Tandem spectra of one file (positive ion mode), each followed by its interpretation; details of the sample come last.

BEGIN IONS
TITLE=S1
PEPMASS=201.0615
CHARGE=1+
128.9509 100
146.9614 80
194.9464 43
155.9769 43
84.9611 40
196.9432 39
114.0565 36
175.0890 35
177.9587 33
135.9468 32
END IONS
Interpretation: No annotation. Retention time: 1.6 min.

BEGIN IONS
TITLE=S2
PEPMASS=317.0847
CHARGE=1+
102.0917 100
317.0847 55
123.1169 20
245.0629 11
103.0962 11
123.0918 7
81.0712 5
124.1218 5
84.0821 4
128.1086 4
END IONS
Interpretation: Fragments with one fitting formula: 123.0918 C7H11N2+, 102.0917 C5H12NO+. Retention time: 1.7 min.

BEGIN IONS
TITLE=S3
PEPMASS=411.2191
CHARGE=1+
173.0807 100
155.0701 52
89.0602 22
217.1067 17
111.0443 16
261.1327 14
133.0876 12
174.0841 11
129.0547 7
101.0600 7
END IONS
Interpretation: Formula candidates: C22H35O5S+ (score 0.74, explains 60%). Top candidate: [M+H]+ of C22H34O5S. Assuming C22H35O5S+: fragments: 217.1067 C10H17O5+, 173.0807 C8H13O4+, 129.0547 C6H9O3+, 111.0443 C6H7O2+, 101.0600 C5H9O2+. Retention time: 2.7 min.

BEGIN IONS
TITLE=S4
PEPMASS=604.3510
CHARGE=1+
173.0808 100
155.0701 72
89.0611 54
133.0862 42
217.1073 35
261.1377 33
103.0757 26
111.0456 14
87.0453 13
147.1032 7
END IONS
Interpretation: Tentatively O=C(O)CCCCC(=O)OCCOCCOCCOCCOCCOCCOCCOCCOCCOCCO or a related isomer (C26H50O14, [M+NH4]+). Retention time: 3.1 min.
Annotated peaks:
  87.0453: C4H7O2+
  103.0757: C5H11O2+
  173.0808: C8H13O4+
  217.1073: C10H17O5+
Possible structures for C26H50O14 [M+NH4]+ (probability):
  O=C(O)CCCCC(=O)OCCOCCOCCOCCOCCOCCOCCOCCOCCOCCO 0.43
  none of these 0.57

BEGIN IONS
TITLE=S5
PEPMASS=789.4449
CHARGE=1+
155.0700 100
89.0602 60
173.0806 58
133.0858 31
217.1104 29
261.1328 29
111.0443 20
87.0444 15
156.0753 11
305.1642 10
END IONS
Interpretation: Fragments with one fitting formula: 111.0443 C6H7O2+, 89.0602 C4H9O2+, 87.0444 C4H7O2+. Possible markers: 89.0602 (polyethylene glycol unit). Retention time: 3.9 min.

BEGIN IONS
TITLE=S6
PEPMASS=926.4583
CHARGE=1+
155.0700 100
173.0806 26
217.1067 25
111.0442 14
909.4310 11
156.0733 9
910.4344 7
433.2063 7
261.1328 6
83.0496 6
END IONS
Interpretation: Fragments with one fitting formula: 111.0442 C6H7O2+, 83.0496 C5H7O+. Retention time: 5.5 min.

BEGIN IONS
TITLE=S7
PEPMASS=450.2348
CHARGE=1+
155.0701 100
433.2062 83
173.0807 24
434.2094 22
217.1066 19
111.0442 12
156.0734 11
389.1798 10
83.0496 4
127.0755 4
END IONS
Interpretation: Likely 1,4,7,14,17,20-hexaoxacyclohexacosane-8,13,21,26-tetrone, O=C1CCCCC(=O)OCCOCCOC(=O)CCCCC(=O)OCCOCCO1 (C20H32O10, [M+NH4]+). Class: Carboxylic acids and derivatives. Retention time: 9.0 min.
Annotated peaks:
  83.0496: C5H7O+
  111.0442: C6H7O2+
  173.0807: C8H13O4+
  217.1066: C10H17O5+
Possible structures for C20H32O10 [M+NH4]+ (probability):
  1,4,7,14,17,20-hexaoxacyclohexacosane-8,13,21,26-tetrone, O=C1CCCCC(=O)OCCOCCOC(=O)CCCCC(=O)OCCOCCO1 0.74
  none of these 0.26

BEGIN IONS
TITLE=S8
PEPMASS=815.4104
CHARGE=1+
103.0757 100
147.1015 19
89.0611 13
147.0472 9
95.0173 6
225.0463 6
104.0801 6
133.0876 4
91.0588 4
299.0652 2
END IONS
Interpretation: Fragments with one fitting formula: 147.1015 C7H15O3+, 103.0757 C5H11O2+. Retention time: 10.7 min.

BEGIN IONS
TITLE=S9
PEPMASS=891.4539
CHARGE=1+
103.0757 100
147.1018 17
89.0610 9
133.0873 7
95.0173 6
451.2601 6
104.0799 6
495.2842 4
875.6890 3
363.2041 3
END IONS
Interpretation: Fragments with one fitting formula: 147.1018 C7H15O3+, 103.0757 C5H11O2+. Retention time: 10.8 min.

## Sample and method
Organism: Homo sapiens
MS platform: Q Exactive
Preparation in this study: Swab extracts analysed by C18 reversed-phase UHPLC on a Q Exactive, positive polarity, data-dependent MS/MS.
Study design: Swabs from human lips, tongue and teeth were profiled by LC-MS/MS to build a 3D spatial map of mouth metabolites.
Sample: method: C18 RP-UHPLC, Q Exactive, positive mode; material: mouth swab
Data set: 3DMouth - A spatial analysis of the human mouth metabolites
Tags: Human, Swab, Mouth, Teeth
